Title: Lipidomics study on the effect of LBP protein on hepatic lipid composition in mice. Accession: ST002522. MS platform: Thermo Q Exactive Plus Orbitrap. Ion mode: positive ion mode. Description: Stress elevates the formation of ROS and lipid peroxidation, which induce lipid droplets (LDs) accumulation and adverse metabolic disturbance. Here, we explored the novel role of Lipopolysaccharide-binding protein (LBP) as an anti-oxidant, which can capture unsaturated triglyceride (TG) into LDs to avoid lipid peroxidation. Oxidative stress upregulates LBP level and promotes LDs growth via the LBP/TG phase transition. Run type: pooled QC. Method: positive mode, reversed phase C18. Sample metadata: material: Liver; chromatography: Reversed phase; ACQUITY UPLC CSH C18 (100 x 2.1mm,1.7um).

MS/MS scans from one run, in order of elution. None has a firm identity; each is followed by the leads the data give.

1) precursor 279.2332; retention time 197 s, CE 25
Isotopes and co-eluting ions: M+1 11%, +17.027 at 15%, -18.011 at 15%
149.024 ... 999
279.232 ... 664 (C18H31O2+ precursor)
95.086 ... 256 (C7H11+)
81.071 ... 251 (C6H9+)
261.221 ... 209
109.102 ... 183 (C8H13+)
121.102 ... 172 (C9H13+)
123.117 ... 129 (C9H15+)
107.086 ... 117 (C8H11+)
135.117 ... 113 (C10H15+)
243.212 ... 111 (C18H27+)
149.097 ... 89 (C10H13O+)
93.070 ... 83 (C7H9+)
137.133 ... 78 (C10H17+)
149.133 ... 75 (C11H17+)
161.133 ... 71 (C12H17+)
80.948 ... 71
159.117 ... 64
Annotation: Composition C18H31O2+; not identified further. Likely class: Fatty Acyls. Estimated probability 1.00.

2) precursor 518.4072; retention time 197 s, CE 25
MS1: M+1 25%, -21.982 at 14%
459.249 ... 999
104.108 ... 692
483.370 ... 612 (C28H51O6+)
313.276 ... 503 (C19H37O3+)
227.128 ... 309
245.140 ... 281 (C12H21O5+)
518.405 ... 191 (C28H56NO7+ precursor)
189.112 ... 178
227.223 ... 141
86.097 ... 108
184.074 ... 101 (C9H12O4+•)
228.234 ... 97 (C14H30NO+)
341.268 ... 91
125.097 ... 78 (C8H13O+)
445.132 ... 76
146.982 ... 68
97.102 ... 63 (C7H13+)
168.024 ... 60
Annotation: Composition C28H56NO7+; not identified further. Likely class: Glycerolipids. This scan alone may not settle the call. Estimated probability 0.97.

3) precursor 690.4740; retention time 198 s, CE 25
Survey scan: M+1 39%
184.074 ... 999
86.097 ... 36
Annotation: Ranked ion formulas (unconfirmed): C36H69NO9P+ (score 0.81, explains 93%). Top candidate: [M+H]+ of C36H68NO9P.

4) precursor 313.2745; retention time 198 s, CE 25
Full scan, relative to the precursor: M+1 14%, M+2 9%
313.275 ... 999 (C19H37O3+ precursor)
271.227 ... 299
295.229 ... 289
95.086 ... 240 (C7H11+)
109.102 ... 196 (C8H13+)
277.217 ... 180
81.071 ... 175 (C6H9+)
97.102 ... 152 (C7H13+)
123.118 ... 143 (C9H15+)
83.087 ... 131 (C6H11+)
217.196 ... 92 (C16H25+)
85.102 ... 90 (C6H13+)
141.128 ... 75 (C9H17O+)
249.223 ... 63 (C17H29O+)
271.194 ... 62
137.133 ... 61 (C10H17+)
127.112 ... 61 (C8H15O+)
248.901 ... 61
Annotation: Composition C19H37O3+; not identified further. Estimated probability 0.99.

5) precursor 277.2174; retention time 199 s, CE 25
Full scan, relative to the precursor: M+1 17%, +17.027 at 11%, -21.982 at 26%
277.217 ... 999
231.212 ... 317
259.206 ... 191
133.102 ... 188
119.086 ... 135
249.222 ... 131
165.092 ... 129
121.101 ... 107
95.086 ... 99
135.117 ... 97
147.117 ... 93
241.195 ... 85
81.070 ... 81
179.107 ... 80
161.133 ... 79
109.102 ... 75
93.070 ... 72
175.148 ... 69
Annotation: Mass differences fit CO to 249.222, CH2O2 to 231.212. Small ions: 133.102 C10H13+, 121.101 C9H13+, 119.086 C9H11+, 109.102 C8H13+, 95.086 C7H11+, 93.070 C7H9+, 81.070 C6H9+.

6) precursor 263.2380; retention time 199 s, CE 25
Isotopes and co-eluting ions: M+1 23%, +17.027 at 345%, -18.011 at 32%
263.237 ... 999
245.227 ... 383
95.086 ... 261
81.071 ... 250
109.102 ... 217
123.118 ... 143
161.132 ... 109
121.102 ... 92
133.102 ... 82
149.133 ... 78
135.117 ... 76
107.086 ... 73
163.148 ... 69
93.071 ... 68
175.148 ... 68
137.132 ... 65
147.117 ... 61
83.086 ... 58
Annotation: Mass differences fit H2O to 245.227. Small ions: 149.133 C11H17+, 133.102 C10H13+, 123.118 C9H15+, 121.102 C9H13+, 109.102 C8H13+, 107.086 C8H11+, 95.086 C7H11+, 93.071 C7H9+, 83.086 C6H11+, 81.071 C6H9+.

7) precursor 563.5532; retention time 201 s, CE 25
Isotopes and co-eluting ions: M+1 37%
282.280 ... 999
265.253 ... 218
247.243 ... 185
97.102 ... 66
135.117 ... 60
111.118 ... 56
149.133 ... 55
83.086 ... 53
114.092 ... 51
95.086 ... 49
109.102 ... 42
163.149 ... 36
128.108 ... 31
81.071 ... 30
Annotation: Composition C36H71N2O2+; not identified further.

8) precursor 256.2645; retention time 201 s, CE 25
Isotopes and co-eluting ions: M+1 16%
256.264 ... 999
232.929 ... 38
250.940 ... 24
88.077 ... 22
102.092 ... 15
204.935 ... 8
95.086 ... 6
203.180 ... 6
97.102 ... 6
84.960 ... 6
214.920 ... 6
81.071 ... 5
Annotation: Composition C16H34NO+; not identified further. This scan alone may not settle the call.
